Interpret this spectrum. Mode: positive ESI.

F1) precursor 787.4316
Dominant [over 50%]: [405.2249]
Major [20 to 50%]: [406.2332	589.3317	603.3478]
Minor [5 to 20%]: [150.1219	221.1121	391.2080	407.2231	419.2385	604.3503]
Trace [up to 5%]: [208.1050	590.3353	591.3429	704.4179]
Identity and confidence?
Likely formula C41H64O13 ([M+Na]+, ion C41H64NaO13+). Retention 4.9 min.
Candidates for C41H64O13 [M+Na]+, with the chance of each: CCC1CC2CCC(O2)C(C)C(=O)OC(CO)CC2C=CC(O2)C(C)C(=O)OC(C)CC2CCC(O2)C(C)C(=O)OC(C)CC2CCC(O2)C(C)C(=O)O1 (in silico) (0.20); none of these (0.80)

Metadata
Source given for the study: Multiple
Mass spectrometer: micrOTOF-Q II
Preparation in this study: Ethyl acetate extracts of isolate cultures; LC-MS on micrOTOF-Q II.
Treatment: root exudate added
Extract: ethyl acetate
Strain: isolate 261
Tags: Soil, Roots, Root Exudate, Phosphate
Repository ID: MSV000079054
